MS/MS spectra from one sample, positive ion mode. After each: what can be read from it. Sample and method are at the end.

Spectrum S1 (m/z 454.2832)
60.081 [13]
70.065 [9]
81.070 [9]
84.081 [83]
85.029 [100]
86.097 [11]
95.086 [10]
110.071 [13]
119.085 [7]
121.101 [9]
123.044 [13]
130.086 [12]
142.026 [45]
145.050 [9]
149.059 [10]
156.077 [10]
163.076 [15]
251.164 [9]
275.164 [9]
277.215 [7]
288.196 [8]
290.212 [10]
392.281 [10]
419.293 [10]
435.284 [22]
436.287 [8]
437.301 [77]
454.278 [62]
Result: Low-mass fragments fit 85.029 C4H5O2+, 84.081 C5H10N+, 60.081 C3H10N+. Possible markers: 85.029 (the acylcarnitine marker), 84.081 (lysine or pipecolate immonium). RT 3.2 min.

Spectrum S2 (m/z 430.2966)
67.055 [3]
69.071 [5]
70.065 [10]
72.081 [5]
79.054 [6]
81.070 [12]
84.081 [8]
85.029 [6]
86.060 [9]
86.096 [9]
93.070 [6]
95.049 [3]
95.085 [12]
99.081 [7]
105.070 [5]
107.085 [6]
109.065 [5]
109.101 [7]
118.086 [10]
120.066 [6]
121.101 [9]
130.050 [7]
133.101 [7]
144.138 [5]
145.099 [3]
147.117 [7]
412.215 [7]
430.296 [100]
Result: Low-mass fragments fit 118.086 C5H12NO2+, 95.085 C7H11+, 81.070 C6H9+. Ranked ion formulas (unconfirmed): C26H40NO4+ 0.71; C23H44NO4S+ 0.17. RT 3.2 min.

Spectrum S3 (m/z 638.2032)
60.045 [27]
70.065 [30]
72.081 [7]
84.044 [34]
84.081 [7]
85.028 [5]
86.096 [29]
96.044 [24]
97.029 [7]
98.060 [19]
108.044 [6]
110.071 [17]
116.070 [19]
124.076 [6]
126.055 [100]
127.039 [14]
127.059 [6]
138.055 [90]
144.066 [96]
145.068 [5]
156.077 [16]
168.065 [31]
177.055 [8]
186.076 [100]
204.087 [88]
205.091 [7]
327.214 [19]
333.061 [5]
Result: Low-mass fragments fit 144.066 C6H10NO3+, 84.044 C4H6NO+, 70.065 C4H8N+. Possible markers: 84.044 (glutamate or glutamine fragment), 70.065 (proline immonium). Ranked ion formulas (unconfirmed): C24H36N3O17+ 0.21. RT 3.1 min.

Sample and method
Source: Mus musculus
Acquired on: Q Exactive
Preparation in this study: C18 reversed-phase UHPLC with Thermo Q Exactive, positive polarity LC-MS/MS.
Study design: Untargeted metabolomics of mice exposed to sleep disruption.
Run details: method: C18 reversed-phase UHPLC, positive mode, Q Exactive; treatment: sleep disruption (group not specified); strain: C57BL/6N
Project: ONR MouseStudy
